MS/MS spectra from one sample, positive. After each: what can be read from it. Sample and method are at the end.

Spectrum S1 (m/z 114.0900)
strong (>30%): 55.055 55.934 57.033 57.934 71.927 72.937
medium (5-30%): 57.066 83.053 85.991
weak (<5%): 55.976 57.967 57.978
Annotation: The ion is C6H12NO+. This scan alone may not settle the call. Some main peaks are unassigned, so the spectrum may be mixed. Observed at 22.6 min.

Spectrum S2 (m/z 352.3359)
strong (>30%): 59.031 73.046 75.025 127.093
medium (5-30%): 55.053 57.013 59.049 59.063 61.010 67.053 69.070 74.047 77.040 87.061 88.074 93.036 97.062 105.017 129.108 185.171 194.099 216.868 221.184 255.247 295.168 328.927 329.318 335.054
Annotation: Fragments with one fitting formula: 105.017 C3H5O4+, 69.070 C5H9+, 67.053 C5H7+, 59.049 C3H7O+. Observed at 22.7 min.

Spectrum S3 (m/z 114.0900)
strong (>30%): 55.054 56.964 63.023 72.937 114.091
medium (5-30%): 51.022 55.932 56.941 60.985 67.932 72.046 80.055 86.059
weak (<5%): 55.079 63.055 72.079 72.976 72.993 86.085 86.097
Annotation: Losses from the precursor: C2H4 to 86.059. Fragment formulas: 86.059 C4H8NO+, 55.054 C4H7+. Likely formula C6H11NO ([M+H]+, ion C6H12NO+). Some main peaks are unassigned, so the spectrum may be mixed. Observed at 22.7 min.

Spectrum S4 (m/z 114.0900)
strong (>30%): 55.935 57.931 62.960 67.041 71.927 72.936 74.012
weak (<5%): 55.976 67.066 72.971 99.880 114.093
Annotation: Likely inorganic or metal-containing ion. Observed at 22.7 min.

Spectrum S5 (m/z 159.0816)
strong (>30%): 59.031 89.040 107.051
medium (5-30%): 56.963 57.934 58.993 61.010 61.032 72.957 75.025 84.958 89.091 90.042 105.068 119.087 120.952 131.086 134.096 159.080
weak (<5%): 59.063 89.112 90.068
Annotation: Losses from the precursor: CO to 131.086. Observed at 22.8 min.

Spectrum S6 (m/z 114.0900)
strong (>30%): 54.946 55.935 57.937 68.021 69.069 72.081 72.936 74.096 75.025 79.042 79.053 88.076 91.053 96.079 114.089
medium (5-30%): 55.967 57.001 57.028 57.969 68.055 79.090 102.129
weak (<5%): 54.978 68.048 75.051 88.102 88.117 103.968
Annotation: Losses from the precursor: H2O to 96.079, H2O + NH3 to 79.053, C2H2O to 72.081, CH3NO to 69.069. Assigned ions: 79.053 C6H7+, 72.081 C4H10N+, 69.069 C5H9+. Likely formula C6H11NO ([M+H]+, ion C6H12NO+). Observed at 22.8 min.

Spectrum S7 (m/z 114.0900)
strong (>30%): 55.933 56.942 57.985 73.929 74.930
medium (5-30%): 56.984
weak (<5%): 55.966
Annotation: Best ion formula, uncertain: C6H12NO+. This scan alone may not settle the call. Some main peaks are unassigned, so the spectrum may be mixed. Observed at 22.8 min.

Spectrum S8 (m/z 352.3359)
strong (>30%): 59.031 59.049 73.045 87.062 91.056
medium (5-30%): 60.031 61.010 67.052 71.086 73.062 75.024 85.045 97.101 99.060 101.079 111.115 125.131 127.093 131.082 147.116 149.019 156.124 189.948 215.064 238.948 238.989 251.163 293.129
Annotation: Fragments with one fitting formula: 147.116 C11H15+, 125.131 C9H17+, 111.115 C8H15+, 97.101 C7H13+, 59.049 C3H7O+. Observed at 22.8 min.

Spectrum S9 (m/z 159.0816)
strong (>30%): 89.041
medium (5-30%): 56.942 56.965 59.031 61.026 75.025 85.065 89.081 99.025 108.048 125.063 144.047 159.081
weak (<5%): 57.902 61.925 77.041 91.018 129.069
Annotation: Ranked ion formulas (unconfirmed): C8H15OS+ 0.28. Observed at 22.8 min.

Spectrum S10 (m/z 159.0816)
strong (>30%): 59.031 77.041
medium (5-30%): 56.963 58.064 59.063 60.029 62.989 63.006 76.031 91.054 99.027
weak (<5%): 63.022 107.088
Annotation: Fragments with one fitting formula: 91.054 C7H7+. Observed at 22.8 min.

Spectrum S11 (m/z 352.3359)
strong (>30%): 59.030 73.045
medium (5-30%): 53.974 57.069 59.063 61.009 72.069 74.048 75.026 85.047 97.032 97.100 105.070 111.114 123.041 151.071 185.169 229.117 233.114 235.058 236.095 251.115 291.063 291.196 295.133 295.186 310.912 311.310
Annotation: Fragments with one fitting formula: 97.100 C7H13+, 57.069 C4H9+. Observed at 22.9 min.

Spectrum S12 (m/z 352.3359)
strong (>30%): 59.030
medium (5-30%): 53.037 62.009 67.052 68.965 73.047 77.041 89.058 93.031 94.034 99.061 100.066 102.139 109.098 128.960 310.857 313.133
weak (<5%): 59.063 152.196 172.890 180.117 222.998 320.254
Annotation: Fragments with one fitting formula: 89.058 C4H9O2+, 53.037 C4H5+. Observed at 22.9 min.

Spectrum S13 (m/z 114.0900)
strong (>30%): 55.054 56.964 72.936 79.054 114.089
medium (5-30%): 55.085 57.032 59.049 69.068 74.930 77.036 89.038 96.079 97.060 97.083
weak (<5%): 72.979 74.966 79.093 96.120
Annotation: Losses from the precursor: H2O to 96.079, CH3NO to 69.068. Fragment formulas: 96.079 C6H10N+, 79.054 C6H7+, 55.054 C4H7+. Likely formula C6H11NO ([M+H]+, ion C6H12NO+). Observed at 22.9 min.

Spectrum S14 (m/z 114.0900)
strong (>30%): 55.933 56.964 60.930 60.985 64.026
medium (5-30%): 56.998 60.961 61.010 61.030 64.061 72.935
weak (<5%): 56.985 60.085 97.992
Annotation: Best ion formula, uncertain: C6H12NO+. This scan alone may not settle the call. Some main peaks are unassigned, so the spectrum may be mixed. Observed at 22.9 min.

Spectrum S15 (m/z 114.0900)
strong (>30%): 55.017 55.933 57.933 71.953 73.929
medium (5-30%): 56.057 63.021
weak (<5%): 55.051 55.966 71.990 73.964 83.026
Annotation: Likely inorganic or metal-containing ion. Observed at 22.9 min.

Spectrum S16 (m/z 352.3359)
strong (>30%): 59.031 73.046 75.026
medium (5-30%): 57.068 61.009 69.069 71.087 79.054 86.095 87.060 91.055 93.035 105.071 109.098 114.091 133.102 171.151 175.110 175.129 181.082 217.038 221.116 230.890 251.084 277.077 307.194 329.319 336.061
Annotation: Fragments with one fitting formula: 114.091 C6H12NO+, 86.095 C5H12N+, 79.054 C6H7+, 69.069 C5H9+. Observed at 23.0 min.

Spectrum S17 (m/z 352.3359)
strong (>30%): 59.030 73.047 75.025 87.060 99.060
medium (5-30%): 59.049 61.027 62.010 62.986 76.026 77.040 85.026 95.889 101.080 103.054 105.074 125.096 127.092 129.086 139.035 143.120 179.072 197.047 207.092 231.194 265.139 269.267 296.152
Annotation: Fragments with one fitting formula: 125.096 C8H13O+, 103.054 C8H7+, 59.049 C3H7O+. Observed at 23.0 min.

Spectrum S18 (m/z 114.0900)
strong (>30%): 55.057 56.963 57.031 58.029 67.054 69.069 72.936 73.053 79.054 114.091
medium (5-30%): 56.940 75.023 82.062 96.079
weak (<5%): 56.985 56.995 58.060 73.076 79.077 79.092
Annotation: Losses from the precursor: H2O to 96.079, CH3NO to 69.069. Main product ions: 79.054 C6H7+, 69.069 C5H9+, 67.054 C5H7+, 58.029 C2H4NO+. Likely formula C6H11NO ([M+H]+, ion C6H12NO+). Observed at 23.0 min.

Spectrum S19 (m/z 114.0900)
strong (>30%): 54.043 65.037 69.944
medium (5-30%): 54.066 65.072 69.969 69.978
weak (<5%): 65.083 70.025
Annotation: Best ion formula, uncertain: C6H12NO+. Some main peaks are unassigned, so the spectrum may be mixed. Observed at 23.0 min.

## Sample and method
MS platform: 6520 Quadrupole Time-of-Flight LC/MS
Run type: blank
Dataset: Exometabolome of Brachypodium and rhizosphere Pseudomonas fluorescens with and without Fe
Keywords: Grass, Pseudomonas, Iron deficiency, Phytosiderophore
